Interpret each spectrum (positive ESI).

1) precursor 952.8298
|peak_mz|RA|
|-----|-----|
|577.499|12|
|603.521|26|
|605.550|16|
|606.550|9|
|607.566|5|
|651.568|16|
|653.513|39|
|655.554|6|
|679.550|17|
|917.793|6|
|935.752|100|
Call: Composition C61H110NO6+; not identified further. A better scan would help confirm this. Retention time: 1672 s.

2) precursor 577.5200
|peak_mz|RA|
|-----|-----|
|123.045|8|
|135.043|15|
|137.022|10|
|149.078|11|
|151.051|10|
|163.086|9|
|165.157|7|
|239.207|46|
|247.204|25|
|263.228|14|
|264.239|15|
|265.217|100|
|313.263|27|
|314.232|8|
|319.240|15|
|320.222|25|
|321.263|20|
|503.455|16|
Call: Tentative composition C37H69O4+. A better scan would help confirm this. Retention time: 1659 s.

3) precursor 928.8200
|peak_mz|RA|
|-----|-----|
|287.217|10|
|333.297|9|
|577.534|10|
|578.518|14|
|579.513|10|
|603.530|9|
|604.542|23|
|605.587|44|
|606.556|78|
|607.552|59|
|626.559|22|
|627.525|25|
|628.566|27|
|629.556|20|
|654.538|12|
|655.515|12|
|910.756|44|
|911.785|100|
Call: Tentative composition C59H108NO6+. Class: Glycerolipids. The selected precursor is its M+2 isotope peak. Retention time: 1675 s.

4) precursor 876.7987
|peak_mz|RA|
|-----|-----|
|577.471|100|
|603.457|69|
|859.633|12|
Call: Composition C55H106NO6+; not identified further. Class: Glycerolipids. A better scan would help confirm this. Retention time: 1678 s.
Fragment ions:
577.471 C35H63NO5+•

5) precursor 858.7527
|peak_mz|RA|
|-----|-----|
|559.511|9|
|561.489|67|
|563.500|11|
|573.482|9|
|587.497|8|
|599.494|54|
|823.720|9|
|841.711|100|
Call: Composition C54H100NO6+; not identified further. Retention time: 1616 s.

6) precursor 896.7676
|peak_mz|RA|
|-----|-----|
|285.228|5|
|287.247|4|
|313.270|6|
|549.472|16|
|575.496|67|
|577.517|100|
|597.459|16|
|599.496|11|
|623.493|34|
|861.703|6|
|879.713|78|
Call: Tentative composition C57H102NO6+. Retention time: 1629 s.

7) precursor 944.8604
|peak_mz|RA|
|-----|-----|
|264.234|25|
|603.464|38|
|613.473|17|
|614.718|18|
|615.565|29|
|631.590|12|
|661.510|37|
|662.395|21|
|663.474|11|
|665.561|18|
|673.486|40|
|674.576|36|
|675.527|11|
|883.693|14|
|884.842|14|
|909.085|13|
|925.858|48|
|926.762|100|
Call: Tentative composition C60H114NO6+. Retention time: 1660 s.

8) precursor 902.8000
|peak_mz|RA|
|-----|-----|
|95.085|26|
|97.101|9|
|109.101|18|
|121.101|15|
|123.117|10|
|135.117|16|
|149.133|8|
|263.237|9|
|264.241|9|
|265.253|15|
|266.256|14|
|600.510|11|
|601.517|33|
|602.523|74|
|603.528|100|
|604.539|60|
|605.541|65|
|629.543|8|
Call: By mass alone: 149.133 C11H17+, 135.117 C10H15+, 123.117 C9H15+, 121.101 C9H13+, 109.101 C8H13+, 97.101 C7H13+, 95.085 C7H11+. Retention time: 1663 s.

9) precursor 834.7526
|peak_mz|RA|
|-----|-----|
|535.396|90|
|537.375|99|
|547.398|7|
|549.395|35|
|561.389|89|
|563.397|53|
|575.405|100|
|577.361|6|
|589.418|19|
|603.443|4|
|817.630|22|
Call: Tentative composition C52H100NO6+. Much of the strong signal is not assigned to this ion. Retention time: 1641 s.

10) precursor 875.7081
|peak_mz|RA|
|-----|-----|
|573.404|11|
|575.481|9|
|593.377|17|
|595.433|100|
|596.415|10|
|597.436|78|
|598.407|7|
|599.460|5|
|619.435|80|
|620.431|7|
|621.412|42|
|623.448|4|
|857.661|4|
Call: Likely formula C55H96O6 ([M+Na]+, ion C55H96NaO6+). Class: Glycerolipids. A better scan would help confirm this. Retention time: 1606 s.
Fragment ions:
595.433 C36H60NaO5+
619.435 C38H60NaO5+
621.412 C37H58NaO6+

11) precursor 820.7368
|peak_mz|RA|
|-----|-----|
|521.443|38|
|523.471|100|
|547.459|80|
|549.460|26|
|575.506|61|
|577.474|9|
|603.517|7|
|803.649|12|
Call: Tentative composition C51H98NO6+. A better scan would help confirm this. Retention time: 1630 s.
Fragment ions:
521.443 C32H59NO4+•
523.471 C33H63O4+
547.459 C34H61NO4+•

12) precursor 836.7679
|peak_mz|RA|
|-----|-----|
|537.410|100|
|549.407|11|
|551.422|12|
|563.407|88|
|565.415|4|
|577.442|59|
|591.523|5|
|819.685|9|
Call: Composition C52H102NO6+; not identified further. A better scan would help confirm this. Much of the strong signal is not assigned to this ion. Retention time: 1668 s.

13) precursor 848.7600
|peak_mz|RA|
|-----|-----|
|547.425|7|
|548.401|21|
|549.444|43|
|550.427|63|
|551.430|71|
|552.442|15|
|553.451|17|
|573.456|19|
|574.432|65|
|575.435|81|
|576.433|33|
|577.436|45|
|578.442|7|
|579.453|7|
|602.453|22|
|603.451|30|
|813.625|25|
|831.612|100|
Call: Tentative composition C53H100NO6+. The selected precursor is its M+2 isotope peak. Retention time: 1635 s.

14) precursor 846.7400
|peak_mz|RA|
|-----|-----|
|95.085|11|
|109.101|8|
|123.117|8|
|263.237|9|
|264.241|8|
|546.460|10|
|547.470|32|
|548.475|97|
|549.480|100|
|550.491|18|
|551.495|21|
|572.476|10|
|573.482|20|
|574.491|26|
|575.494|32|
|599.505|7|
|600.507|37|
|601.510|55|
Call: Tentative composition C53H98NO6+. The selected precursor is its M+2 isotope peak. Retention time: 1601 s.

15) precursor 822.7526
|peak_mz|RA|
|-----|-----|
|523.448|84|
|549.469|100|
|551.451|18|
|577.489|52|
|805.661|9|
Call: Tentative composition C51H100NO6+. A better scan would help confirm this. Much of the strong signal is not assigned to this ion. Retention time: 1653 s.

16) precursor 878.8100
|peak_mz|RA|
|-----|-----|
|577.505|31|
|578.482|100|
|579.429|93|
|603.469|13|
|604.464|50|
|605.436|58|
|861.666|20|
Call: Tentative composition C55H106NO6+. The selected precursor is its M+2 isotope peak. Retention time: 1681 s.

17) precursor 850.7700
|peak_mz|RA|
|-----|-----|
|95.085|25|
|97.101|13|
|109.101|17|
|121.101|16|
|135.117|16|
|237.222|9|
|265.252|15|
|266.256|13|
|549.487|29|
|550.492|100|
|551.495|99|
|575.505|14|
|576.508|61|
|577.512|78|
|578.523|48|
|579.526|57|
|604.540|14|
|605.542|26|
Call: By mass alone: 135.117 C10H15+, 121.101 C9H13+, 109.101 C8H13+, 97.101 C7H13+, 95.085 C7H11+. Retention time: 1653 s.

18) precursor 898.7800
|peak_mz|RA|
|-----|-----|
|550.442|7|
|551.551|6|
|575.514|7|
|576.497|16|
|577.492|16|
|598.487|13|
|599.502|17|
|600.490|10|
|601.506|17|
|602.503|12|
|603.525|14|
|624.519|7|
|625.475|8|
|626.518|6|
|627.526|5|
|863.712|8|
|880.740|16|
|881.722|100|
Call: Tentative composition C57H104NO6+. A better scan would help confirm this. Much of the strong signal is not assigned to this ion. Retention time: 1617 s.

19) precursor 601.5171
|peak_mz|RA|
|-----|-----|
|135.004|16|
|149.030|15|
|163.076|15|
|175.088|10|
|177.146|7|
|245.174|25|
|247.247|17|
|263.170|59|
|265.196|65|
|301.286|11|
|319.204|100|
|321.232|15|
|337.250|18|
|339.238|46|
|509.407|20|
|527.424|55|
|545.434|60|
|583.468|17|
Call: Tentative composition C39H69O4+. A better scan would help confirm this. Much of the strong signal is not assigned to this ion. Retention time: 1657 s.

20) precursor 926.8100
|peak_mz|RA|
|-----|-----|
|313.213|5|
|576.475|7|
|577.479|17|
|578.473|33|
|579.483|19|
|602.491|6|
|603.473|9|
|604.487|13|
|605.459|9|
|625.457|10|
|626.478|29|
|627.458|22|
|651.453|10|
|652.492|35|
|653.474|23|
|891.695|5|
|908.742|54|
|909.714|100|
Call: Tentative composition C59H106NO6+. The selected precursor is its M+2 isotope peak. Retention time: 1646 s.

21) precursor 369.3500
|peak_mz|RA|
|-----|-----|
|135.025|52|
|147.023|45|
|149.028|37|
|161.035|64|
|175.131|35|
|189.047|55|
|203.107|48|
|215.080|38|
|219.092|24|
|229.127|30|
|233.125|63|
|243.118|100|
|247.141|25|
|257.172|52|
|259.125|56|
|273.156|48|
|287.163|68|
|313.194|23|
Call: Composition C27H45+; not identified further. A better scan would help confirm this. Much of the strong signal is not assigned to this ion. Retention time: 1664 s.

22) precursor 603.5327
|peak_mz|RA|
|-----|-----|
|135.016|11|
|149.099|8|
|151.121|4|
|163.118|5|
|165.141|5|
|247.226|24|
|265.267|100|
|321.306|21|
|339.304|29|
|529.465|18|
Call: Composition C39H71O4+; not identified further. A better scan would help confirm this. Much of the strong signal is not assigned to this ion. Retention time: 1683 s.

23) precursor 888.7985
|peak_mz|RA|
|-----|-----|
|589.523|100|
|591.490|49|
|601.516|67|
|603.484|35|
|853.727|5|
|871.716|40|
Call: Composition C56H106NO6+; not identified further. Retention time: 1666 s.

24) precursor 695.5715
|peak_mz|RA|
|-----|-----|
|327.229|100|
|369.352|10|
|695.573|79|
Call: Likely the lipid CE 20:4 (C47H76O2, [M+Na]+). Retention time: 1679 s.
Fragment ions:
327.229 C20H32NaO2+
369.352 C27H45+
695.573 precursor

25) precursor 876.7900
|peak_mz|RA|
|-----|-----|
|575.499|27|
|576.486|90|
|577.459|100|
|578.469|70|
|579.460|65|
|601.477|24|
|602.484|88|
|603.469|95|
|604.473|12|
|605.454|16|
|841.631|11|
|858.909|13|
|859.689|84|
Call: Tentative composition C55H104NO6+. The selected precursor is its M+2 isotope peak. Retention time: 1655 s.

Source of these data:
Sample origin: Homo sapiens
Acquired on: LTQ Velos ETD
Study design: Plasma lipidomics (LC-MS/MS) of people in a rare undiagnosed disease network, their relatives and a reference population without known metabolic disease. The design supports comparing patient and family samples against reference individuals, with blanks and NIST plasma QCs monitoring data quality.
Method: LC-MS/MS lipidomics positive mode
Material: blood plasma
Clinical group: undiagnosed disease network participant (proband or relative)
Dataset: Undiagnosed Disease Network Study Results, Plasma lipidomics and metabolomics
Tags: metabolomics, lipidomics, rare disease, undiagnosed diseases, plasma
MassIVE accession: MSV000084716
